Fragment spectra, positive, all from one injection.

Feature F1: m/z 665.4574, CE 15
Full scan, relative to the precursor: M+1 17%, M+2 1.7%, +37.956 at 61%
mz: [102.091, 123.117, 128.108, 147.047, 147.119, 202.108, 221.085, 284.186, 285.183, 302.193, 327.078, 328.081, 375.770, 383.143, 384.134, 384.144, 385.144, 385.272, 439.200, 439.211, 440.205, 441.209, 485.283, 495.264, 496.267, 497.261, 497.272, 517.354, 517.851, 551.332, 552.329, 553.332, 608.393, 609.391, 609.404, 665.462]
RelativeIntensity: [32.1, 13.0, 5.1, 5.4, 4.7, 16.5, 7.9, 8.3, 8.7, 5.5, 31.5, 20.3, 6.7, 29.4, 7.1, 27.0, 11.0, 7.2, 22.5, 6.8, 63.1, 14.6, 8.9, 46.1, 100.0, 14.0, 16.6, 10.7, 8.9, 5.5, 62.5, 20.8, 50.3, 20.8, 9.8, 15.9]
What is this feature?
Best ion formula, uncertain: C42H64O4P+. The selected precursor is its M+2 isotope peak. Retention time: 1.3 min.

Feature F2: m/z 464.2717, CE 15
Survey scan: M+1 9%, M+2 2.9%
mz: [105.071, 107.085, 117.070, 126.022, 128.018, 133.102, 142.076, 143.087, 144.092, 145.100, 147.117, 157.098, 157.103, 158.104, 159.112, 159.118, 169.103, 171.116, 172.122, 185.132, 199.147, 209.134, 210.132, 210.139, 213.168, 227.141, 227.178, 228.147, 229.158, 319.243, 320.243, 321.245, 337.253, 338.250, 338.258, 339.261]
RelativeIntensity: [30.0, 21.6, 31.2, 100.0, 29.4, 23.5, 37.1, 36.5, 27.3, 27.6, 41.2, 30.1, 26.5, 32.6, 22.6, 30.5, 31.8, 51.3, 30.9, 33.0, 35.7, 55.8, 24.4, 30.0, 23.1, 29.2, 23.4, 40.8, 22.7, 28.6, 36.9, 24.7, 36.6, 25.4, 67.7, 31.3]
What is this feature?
Low-mass fragments fit 159.118 C12H15+, 147.117 C11H15+, 133.102 C10H13+, 117.070 C9H9+, 107.085 C8H11+, 105.071 C8H9+. Retention time: 3.9 min.

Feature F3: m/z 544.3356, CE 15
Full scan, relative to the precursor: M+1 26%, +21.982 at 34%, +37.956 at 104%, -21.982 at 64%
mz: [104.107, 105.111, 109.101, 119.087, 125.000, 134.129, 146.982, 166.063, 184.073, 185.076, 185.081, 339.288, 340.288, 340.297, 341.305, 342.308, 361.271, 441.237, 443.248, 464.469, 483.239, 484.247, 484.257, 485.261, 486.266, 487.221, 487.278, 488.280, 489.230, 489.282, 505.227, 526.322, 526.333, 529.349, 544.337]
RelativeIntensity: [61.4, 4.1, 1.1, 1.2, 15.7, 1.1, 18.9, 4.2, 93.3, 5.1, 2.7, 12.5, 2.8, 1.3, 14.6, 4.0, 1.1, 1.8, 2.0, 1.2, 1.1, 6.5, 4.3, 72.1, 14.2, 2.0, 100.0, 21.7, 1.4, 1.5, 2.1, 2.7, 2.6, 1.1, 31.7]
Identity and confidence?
Composition C28H51NO7P+; not identified further. Retention time: 4.1 min.

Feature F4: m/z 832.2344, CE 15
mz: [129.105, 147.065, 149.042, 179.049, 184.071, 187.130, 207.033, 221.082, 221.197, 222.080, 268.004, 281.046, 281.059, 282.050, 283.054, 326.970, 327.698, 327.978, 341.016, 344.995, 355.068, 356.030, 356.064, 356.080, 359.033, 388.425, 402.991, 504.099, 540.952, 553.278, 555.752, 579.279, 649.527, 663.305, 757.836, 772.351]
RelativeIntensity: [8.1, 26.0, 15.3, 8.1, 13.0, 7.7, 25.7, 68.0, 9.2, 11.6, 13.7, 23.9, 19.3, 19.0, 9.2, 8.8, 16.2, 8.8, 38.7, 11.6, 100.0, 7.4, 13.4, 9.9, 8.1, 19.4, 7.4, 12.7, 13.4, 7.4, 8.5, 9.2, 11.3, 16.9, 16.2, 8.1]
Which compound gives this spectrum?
Likely siloxane background ion. A better scan would help confirm this. Confidence 0.93. Retention time: 7.6 min.

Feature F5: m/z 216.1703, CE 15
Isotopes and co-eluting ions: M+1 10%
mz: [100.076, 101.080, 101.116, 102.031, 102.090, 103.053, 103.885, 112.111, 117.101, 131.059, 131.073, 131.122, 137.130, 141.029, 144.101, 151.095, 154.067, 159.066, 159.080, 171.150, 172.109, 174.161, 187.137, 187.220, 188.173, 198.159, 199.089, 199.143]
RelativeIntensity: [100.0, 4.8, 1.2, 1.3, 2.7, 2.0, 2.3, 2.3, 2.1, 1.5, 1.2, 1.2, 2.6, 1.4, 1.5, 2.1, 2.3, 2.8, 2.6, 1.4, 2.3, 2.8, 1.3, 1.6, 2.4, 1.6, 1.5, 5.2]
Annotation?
Best ion formula, uncertain: C10H22N3O2+. A better scan would help confirm this. Confidence 0.72. Retention time: 7.9 min.
Peaks:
  100.076: C5H10NO+ loss of C5H12N2O

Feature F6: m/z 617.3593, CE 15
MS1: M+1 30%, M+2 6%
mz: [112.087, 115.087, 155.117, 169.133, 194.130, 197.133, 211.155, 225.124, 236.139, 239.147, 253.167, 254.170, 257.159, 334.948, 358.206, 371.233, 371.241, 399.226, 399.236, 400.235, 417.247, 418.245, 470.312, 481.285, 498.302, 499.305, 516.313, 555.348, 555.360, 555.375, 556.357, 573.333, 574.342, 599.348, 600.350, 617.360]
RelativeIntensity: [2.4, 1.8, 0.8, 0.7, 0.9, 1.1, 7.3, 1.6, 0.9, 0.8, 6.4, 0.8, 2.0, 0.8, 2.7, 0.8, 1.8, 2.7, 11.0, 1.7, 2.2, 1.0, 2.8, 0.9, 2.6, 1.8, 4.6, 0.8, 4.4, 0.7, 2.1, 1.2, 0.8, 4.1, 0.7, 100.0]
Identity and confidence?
Low-mass fragments fit 115.087 C5H11N2O+, 112.087 C5H10N3+. Retention time: 8.6 min.

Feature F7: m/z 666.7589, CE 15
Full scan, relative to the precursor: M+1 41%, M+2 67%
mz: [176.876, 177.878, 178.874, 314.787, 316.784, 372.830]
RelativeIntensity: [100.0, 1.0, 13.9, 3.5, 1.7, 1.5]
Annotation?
Likely inorganic or metal-containing ion. Confidence 0.80. Retention time: 9.6 min.

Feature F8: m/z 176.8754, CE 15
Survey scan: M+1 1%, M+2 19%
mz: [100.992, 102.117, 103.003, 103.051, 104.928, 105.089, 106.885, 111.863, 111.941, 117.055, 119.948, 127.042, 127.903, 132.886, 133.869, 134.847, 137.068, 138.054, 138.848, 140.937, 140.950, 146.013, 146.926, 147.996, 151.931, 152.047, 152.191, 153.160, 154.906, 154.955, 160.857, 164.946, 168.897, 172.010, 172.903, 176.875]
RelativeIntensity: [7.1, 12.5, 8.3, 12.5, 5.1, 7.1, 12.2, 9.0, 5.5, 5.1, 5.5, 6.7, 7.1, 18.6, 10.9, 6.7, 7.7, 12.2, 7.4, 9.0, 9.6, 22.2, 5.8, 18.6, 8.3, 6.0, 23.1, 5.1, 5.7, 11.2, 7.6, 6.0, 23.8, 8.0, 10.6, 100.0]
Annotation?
Neutral losses: HNCO to 133.869, CO2 to 132.886. Retention time: 9.7 min.

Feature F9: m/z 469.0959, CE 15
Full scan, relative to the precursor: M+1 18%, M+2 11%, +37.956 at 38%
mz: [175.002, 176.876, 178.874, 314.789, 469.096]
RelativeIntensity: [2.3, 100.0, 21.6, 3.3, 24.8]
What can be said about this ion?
Likely inorganic or metal-containing ion. Confidence 0.80. Retention time: 9.8 min.

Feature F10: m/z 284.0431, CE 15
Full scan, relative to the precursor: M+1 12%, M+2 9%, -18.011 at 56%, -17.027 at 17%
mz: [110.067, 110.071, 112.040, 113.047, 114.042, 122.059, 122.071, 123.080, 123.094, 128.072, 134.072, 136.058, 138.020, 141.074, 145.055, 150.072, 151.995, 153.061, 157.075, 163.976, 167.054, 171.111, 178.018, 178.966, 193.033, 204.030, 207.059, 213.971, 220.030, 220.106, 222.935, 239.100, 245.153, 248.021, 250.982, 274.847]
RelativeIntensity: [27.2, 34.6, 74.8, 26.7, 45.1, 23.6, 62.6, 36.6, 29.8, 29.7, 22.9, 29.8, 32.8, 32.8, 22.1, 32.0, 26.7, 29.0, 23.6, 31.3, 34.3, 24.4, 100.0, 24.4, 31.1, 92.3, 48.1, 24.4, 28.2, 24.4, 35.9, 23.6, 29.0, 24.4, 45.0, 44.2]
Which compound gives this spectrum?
Low-mass fragments fit 128.072 C6H10NO2+, 122.071 C6H8N3+, 112.040 C5H6NO2+, 110.071 C5H8N3+. Possible markers: 110.071 (histidine immonium). Retention time: 10.1 min.

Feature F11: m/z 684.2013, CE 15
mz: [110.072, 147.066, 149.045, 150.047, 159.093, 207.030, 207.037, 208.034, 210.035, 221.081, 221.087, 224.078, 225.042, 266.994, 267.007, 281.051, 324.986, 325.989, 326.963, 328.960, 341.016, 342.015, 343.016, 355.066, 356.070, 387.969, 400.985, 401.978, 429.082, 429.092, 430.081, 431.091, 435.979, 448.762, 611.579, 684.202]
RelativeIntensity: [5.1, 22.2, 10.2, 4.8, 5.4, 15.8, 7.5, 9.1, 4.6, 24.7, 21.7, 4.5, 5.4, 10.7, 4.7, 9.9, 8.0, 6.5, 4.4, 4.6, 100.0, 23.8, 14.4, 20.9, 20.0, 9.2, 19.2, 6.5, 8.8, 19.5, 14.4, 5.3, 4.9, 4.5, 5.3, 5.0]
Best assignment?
Likely siloxane background ion. Confidence 0.95. The spectrum may be mixed. Retention time: 10.1 min.

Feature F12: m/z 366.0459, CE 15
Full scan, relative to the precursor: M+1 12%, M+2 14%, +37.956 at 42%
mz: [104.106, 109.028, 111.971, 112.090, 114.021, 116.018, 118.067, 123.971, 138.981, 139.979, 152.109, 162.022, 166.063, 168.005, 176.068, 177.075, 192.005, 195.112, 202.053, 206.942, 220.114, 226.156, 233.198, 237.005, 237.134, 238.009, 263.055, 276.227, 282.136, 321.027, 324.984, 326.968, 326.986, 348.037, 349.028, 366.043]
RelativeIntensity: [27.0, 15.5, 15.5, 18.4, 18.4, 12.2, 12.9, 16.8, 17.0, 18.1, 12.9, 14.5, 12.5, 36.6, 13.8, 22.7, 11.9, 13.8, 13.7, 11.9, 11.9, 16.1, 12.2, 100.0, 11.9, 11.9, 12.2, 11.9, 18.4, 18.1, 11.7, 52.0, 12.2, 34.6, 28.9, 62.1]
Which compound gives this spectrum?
Neutral losses: H2O to 348.037, CH3NO to 321.027, C5H7NO3 to 237.005. Retention time: 10.5 min.

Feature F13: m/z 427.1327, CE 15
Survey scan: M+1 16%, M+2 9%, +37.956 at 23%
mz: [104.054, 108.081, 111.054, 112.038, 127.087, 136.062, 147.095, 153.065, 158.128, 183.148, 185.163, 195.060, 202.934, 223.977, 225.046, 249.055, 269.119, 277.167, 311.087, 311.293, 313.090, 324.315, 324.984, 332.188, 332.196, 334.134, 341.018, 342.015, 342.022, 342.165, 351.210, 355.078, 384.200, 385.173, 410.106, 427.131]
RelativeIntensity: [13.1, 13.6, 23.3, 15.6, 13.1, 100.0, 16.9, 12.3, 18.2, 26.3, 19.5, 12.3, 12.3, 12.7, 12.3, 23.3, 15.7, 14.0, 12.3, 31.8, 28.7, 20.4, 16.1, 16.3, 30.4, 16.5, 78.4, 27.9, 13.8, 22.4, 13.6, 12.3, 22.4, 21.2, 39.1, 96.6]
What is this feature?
Low-mass fragments fit 127.087 C6H11N2O+, 108.081 C7H10N+. Retention time: 10.6 min.

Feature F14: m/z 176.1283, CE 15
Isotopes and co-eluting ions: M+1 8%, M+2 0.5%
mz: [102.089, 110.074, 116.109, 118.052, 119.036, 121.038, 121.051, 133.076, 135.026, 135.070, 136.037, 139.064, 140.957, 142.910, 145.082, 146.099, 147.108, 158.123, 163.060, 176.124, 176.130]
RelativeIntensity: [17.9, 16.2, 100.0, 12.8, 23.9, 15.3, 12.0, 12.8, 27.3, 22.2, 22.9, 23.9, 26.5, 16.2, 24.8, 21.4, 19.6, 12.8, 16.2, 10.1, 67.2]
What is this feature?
Neutral losses: C2H4O2 to 116.109. Retention time: 10.6 min.

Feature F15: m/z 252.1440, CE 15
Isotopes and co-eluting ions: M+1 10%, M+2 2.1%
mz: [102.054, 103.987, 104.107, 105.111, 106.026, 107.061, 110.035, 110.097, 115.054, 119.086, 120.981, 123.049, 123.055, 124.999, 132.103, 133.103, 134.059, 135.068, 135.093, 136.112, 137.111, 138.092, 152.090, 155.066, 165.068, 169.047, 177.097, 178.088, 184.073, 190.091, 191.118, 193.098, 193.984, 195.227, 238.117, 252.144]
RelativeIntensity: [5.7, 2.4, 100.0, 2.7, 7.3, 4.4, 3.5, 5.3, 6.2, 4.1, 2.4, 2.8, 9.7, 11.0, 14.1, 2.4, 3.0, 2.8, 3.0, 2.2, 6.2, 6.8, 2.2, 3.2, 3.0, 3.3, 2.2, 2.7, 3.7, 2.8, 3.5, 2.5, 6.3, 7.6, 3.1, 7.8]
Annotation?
Low-mass fragments fit 132.103 C6H14NO2+, 104.107 C5H14NO+. Possible markers: 104.107 (choline). Tentative formulas, best first: C10H22NO6+ 0.36. Retention time: 10.8 min.

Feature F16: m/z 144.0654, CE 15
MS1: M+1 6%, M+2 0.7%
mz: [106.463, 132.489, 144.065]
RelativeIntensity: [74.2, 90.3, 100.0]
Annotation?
Best ion formula, uncertain: C6H10NO3+. Another ion of the same compound would help confirm this. Retention time: 10.8 min.

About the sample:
Mass spectrometer: Waters SYNAPT G2-S
